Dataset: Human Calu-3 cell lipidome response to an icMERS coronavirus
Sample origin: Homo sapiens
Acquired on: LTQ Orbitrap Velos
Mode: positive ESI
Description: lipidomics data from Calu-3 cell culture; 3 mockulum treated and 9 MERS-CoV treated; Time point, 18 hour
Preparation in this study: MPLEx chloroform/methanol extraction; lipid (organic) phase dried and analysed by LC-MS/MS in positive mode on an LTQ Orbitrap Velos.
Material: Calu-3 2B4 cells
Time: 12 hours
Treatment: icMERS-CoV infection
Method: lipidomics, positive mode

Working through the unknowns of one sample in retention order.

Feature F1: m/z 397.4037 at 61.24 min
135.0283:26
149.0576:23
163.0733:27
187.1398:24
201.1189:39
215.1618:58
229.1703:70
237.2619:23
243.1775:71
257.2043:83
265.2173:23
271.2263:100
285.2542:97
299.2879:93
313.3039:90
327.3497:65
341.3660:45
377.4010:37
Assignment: Ion formula probably C26H53O2+. This scan alone may not settle the call. Much of the strong signal is not assigned to this ion.

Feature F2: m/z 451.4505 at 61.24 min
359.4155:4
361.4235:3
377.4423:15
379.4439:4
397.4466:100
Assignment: Ion formula probably C30H59O2+. Another ion of the same compound would help confirm this. Much of the strong signal is not assigned to this ion.

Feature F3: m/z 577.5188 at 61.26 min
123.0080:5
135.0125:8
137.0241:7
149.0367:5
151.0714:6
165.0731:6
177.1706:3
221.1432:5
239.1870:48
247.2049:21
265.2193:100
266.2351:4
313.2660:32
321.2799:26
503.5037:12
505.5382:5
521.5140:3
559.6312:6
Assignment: Ion formula probably C37H69O4+.

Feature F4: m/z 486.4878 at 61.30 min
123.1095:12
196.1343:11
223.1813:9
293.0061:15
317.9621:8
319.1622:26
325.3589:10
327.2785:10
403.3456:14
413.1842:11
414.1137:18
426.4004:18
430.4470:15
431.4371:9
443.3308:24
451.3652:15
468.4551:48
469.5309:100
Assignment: Ion formula probably C30H64NO3+. This scan alone may not settle the call.

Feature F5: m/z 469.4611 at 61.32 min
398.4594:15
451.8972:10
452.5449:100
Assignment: Ion formula probably C30H61O3+. This scan alone may not settle the call. Much of the strong signal is not assigned to this ion.

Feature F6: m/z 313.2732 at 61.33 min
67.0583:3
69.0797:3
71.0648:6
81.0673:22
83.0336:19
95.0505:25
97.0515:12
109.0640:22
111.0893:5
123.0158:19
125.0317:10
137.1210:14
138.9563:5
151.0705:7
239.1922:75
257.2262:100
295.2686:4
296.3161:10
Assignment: Ion formula probably C19H37O3+.

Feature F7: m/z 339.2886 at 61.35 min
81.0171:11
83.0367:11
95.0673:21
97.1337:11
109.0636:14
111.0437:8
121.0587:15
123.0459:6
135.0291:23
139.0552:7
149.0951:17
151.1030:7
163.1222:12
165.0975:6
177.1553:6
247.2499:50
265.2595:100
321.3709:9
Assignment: Ion formula probably C21H39O3+. This scan alone may not settle the call.

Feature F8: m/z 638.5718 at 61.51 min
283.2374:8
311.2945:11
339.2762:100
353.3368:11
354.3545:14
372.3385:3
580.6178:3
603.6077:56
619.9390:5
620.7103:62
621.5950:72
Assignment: Ion formula probably C39H76NO5+. This scan alone may not settle the call. Much of the strong signal is not assigned to this ion.

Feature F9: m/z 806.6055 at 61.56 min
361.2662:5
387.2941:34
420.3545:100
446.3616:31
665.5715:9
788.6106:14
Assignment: Ion formula probably C47H85NO7P+. This scan alone may not settle the call.

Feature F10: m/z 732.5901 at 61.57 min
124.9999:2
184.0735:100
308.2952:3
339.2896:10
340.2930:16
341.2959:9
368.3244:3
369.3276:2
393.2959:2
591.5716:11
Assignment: Ion formula probably C41H83NO7P+. Class: Glycerophospholipids.
Peak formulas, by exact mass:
- 184.0735 C5H15NO4P+
- 339.2896 C21H39O3+
- 591.5716 C39H75O3+

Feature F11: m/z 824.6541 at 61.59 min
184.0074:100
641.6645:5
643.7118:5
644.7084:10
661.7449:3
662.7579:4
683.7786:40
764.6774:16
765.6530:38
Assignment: Ion formula probably C48H91NO7P+. This scan alone may not settle the call.
Peak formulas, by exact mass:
- 643.7118 C46H91+
- 644.7084 C45H90N+
- 765.6530 C47H90O5P+ (CHNO2 lost)

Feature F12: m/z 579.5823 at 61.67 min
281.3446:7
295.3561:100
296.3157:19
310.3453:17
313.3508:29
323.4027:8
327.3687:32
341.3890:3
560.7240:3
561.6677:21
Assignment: Ion formula C37H75N2O2+; adduct and structure open. This scan alone may not settle the call. Much of the strong signal is not assigned to this ion.

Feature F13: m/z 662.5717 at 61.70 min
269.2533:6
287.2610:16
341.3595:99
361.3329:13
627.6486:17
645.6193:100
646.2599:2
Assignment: Ion formula C41H76NO5+; adduct and structure open. This scan alone may not settle the call. Much of the strong signal is not assigned to this ion.

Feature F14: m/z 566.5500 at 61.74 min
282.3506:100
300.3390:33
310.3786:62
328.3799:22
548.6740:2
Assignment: Ion formula C36H72NO3+; adduct and structure open. This scan alone may not settle the call. Much of the strong signal is not assigned to this ion.

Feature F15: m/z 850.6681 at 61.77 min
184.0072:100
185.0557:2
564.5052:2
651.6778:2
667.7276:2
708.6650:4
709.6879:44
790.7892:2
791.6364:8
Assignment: Ion formula probably C50H93NO7P+. This scan alone may not settle the call.
Peak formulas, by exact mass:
- 709.6879 C49H89O2+

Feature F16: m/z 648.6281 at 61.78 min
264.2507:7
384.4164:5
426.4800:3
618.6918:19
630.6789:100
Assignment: Ion formula C42H82NO3+; adduct and structure open. This scan alone may not settle the call. Much of the strong signal is not assigned to this ion.

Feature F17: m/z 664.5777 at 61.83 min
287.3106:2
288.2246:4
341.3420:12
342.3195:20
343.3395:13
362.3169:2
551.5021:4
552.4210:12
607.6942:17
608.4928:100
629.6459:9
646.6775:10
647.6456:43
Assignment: Ion formula probably C41H76NO5+. The selected precursor is its M+2 isotope peak.

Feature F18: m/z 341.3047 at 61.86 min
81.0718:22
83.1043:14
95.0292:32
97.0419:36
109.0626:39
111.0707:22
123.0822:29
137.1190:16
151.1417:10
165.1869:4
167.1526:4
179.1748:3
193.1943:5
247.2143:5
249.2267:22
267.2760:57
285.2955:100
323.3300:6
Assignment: Ion formula probably C21H41O3+. This scan alone may not settle the call.

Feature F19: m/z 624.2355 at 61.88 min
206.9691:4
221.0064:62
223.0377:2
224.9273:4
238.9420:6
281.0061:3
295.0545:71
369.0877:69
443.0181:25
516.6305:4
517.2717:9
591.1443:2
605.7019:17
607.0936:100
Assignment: Likely siloxane background ion. This scan alone may not settle the call.

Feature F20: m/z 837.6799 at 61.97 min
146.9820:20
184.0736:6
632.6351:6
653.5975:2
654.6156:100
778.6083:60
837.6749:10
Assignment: Probably SM 42:1;O2, C47H95N2O6P, as [M+Na]+.
Peak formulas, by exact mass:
- 146.9820 C2H5NaO4P+
- 632.6351 C42H82NO2+
- 654.6156 C42H81NNaO2+
- 778.6083 C44H86NNaO6P+ (C3H9N lost)
- 837.6749 C47H95N2NaO6P+ precursor

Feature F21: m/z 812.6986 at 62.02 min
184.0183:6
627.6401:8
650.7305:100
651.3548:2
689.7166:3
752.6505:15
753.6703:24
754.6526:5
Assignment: Ion formula probably C48H94NO8+. This scan alone may not settle the call.

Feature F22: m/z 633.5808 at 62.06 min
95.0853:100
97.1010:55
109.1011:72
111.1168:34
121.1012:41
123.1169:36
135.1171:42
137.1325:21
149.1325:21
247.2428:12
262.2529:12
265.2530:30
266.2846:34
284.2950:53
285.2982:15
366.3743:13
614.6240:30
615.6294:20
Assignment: Ion formula probably C41H77O4+.
Peak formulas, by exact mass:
- 95.0853 C7H11+
- 97.1010 C7H13+
- 109.1011 C8H13+
- 111.1168 C8H15+
- 121.1012 C9H13+
- 123.1169 C9H15+
- 135.1171 C10H15+
- 137.1325 C10H17+
- 149.1325 C11H17+
- 247.2428 C18H31+
- 265.2530 C18H33O+

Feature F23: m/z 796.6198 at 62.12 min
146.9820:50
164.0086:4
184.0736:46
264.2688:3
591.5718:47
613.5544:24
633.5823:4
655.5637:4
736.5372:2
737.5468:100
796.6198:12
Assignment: Ion formula probably C44H88NNaO7P+.
Peak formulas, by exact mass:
- 146.9820 C2H5NaO4P+
- 164.0086 C2H8NNaO4P+
- 737.5468 C41H79NaO7P+ (C3H9N lost)
- 796.6198 C44H88NNaO7P+ precursor

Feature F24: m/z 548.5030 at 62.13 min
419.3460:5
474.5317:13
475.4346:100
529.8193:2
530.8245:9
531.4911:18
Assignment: Ion formula C35H66NO3+; adduct and structure open. This scan alone may not settle the call.

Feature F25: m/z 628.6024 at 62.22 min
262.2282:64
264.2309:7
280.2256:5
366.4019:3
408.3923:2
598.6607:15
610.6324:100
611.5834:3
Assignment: Ion formula C42H78NO2+; adduct and structure open. This scan alone may not settle the call. Much of the strong signal is not assigned to this ion.
